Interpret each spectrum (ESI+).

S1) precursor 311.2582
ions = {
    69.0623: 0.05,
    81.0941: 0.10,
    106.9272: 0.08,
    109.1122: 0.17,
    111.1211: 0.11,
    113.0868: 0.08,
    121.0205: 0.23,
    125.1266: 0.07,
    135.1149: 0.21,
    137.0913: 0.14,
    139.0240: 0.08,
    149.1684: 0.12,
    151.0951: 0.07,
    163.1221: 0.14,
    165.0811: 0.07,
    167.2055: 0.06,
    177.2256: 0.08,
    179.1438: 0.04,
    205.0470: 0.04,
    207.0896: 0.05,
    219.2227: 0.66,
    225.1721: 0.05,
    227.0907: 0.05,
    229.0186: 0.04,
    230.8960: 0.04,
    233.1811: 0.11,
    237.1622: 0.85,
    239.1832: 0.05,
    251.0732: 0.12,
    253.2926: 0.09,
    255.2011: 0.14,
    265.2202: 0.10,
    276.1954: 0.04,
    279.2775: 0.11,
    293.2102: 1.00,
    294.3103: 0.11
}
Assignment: Ion formula C19H35O3+; adduct and structure open. This scan alone may not settle the call. Much of the strong signal is not assigned to this ion. Elutes at 37.0 min.

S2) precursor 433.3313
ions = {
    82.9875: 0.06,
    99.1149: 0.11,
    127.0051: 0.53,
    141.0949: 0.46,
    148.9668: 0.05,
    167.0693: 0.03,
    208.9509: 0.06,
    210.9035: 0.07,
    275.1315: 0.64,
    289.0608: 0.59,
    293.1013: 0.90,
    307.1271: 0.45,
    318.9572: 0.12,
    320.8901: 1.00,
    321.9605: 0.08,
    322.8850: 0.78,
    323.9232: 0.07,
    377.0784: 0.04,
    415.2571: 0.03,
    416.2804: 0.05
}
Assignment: Tentative composition C27H45O4+. Much of the strong signal is not assigned to this ion. Elutes at 37.0 min.

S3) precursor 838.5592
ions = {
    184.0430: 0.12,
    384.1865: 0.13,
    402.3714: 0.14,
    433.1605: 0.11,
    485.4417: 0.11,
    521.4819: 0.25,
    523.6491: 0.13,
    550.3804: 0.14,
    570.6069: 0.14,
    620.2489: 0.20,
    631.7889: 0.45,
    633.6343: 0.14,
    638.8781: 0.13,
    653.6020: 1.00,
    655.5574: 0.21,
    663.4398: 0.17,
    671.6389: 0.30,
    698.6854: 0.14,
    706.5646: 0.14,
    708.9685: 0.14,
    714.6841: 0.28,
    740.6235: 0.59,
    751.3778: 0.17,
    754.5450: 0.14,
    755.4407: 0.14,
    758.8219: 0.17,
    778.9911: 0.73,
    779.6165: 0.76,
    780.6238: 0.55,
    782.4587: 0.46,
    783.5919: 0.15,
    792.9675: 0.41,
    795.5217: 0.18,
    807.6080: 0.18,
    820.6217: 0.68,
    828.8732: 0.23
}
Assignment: Tentative composition C46H81NO10P+. This scan alone may not settle the call. Much of the strong signal is not assigned to this ion. Elutes at 37.0 min.

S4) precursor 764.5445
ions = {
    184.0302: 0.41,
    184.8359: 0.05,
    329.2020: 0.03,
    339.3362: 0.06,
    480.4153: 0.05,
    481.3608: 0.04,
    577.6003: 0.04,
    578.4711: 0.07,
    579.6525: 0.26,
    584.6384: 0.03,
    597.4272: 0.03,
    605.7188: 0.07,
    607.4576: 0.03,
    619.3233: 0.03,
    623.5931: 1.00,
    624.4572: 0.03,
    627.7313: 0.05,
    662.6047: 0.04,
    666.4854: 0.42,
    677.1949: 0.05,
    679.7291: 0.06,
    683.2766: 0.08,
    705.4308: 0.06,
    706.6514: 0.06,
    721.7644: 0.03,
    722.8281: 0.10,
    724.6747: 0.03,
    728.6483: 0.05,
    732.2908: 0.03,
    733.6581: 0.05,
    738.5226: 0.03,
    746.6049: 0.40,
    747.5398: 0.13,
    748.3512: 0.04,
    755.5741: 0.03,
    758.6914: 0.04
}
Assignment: Tentative composition C40H79NO10P+. Much of the strong signal is not assigned to this ion. Elutes at 37.0 min.

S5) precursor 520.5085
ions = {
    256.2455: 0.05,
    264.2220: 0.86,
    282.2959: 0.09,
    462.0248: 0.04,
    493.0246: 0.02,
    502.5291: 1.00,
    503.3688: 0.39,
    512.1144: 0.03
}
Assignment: Ion formula C34H66NO2+; adduct and structure open. This scan alone may not settle the call. Much of the strong signal is not assigned to this ion. Elutes at 37.1 min.

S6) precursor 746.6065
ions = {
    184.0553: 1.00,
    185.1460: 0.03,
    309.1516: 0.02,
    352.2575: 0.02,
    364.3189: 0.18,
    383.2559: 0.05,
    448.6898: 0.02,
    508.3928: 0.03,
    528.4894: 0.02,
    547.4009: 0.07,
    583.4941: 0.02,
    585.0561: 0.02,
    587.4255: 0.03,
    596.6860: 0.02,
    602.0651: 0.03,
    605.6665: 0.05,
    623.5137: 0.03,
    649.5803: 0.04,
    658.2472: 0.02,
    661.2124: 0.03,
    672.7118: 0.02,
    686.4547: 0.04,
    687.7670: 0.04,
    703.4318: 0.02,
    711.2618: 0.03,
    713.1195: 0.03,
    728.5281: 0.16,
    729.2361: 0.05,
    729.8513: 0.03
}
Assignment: Tentative composition C42H85NO7P+. This scan alone may not settle the call. Much of the strong signal is not assigned to this ion. Elutes at 37.2 min.

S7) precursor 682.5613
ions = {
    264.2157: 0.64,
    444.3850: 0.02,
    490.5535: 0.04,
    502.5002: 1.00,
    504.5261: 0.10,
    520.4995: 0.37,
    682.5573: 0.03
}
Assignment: A weak lead: HexCer 34:1;O2, C40H77NO8, [M+H-H2O]+. This scan alone may not settle the call. Elutes at 37.3 min.
Assigned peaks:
m/z 264.2157 C13H30NO4+
m/z 502.5002 C34H64NO+
m/z 520.4995 C38H64+•
m/z 682.5573 precursor

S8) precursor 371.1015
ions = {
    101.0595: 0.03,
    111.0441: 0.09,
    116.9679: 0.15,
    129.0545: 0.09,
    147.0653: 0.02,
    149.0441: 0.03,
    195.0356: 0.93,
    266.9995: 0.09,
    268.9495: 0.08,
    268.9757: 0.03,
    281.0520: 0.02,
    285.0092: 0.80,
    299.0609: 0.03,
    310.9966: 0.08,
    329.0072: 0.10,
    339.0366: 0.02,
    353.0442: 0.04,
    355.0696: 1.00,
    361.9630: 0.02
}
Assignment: Likely siloxane background ion. Elutes at 37.3 min.

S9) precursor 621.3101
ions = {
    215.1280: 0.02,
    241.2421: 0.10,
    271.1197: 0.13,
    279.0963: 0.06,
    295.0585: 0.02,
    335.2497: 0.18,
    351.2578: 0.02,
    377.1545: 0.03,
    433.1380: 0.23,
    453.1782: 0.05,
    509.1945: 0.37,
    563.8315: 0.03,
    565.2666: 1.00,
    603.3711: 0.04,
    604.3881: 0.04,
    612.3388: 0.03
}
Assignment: Ion formula C33H51O7P2+; adduct and structure open. This scan alone may not settle the call. Elutes at 37.3 min.

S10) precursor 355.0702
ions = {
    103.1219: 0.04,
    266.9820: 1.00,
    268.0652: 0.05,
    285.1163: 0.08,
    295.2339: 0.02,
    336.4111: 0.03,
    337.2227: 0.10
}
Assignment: Likely inorganic or metal-containing ion. Elutes at 37.4 min.

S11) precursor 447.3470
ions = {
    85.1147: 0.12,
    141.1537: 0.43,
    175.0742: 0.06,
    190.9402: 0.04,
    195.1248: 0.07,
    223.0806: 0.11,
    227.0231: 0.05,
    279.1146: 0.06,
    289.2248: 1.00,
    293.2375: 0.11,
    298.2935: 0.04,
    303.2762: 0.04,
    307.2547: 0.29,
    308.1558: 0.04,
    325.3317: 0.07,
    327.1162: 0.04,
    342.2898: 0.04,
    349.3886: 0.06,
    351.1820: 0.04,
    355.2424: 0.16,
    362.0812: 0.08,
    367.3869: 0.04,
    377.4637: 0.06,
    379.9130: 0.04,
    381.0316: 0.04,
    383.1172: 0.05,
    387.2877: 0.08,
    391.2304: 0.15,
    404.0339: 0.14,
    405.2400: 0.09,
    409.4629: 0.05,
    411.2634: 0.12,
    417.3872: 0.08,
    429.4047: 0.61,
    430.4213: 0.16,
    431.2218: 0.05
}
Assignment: Ion formula C28H47O4+; adduct and structure open. This scan alone may not settle the call. Much of the strong signal is not assigned to this ion. Elutes at 37.5 min.

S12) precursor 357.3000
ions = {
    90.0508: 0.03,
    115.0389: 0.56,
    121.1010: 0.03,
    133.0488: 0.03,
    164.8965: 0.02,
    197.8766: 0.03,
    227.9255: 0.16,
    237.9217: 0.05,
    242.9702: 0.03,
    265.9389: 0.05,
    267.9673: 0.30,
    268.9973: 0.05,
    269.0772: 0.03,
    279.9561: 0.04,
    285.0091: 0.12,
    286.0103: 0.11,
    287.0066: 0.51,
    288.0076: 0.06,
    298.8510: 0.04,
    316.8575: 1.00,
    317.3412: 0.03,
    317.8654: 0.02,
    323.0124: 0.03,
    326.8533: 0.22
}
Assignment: Tentative composition C21H41O4+. Much of the strong signal is not assigned to this ion. Elutes at 37.6 min.

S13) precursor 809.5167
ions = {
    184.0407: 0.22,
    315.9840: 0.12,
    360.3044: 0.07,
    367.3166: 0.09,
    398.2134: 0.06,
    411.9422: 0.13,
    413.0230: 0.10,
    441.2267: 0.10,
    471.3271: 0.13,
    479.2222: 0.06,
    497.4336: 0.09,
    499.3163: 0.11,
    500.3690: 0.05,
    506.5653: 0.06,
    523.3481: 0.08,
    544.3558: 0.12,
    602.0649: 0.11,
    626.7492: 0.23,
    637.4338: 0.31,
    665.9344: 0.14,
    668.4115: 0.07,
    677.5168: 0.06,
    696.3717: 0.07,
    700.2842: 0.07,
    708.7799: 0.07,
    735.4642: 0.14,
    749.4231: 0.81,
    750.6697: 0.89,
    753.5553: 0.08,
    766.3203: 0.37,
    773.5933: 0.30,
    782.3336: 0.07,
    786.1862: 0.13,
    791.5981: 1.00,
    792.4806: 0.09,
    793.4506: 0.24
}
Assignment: Ion formula C41H78O13P+; adduct and structure open. This ion alone may not settle the call. Much of the strong signal is not assigned to this ion. Elutes at 37.6 min.

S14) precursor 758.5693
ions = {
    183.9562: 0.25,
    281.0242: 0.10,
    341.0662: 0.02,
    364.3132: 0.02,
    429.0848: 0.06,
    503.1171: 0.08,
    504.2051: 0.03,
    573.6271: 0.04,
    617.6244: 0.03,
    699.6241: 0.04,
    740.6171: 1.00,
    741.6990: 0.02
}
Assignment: Tentative composition C42H81NO8P+. Much of the strong signal is not assigned to this ion. Elutes at 37.6 min.

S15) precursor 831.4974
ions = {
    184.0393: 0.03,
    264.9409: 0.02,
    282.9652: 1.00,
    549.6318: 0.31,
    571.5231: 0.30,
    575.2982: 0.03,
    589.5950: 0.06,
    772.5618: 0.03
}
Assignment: Likely formula C41H77O13P ([M+Na]+, ion C41H77NaO13P+). Likely class: Glycerophospholipids. This scan alone may not settle the call. Elutes at 37.6 min.

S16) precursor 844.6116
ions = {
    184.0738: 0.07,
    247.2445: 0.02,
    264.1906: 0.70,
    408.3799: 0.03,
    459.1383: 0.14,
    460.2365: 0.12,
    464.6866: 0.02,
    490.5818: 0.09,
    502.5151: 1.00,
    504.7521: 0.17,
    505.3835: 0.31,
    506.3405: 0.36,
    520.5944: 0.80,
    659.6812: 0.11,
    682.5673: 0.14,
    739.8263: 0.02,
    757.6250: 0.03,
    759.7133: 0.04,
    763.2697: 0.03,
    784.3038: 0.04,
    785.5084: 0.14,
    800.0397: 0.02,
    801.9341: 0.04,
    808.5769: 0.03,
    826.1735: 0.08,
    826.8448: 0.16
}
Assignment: Ion formula C46H86NO12+; adduct and structure open. This scan alone may not settle the call. Elutes at 37.7 min.

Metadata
Species: Homo sapiens
Acquired on: LTQ Orbitrap Velos
Sample: method: lipidomics LC-MS/MS, positive mode, C18 column, LTQ Orbitrap Velos; time: 24 h; strain: Calu-3; material: cultured lung cells, lipid extract; extract: MPLEx chloroform/methanol, organic phase (lipids); treatment: pandemic H1N1 influenza virus (Cal04)
Title: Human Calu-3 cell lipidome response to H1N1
Tags: omics, lipidomics, H7N9
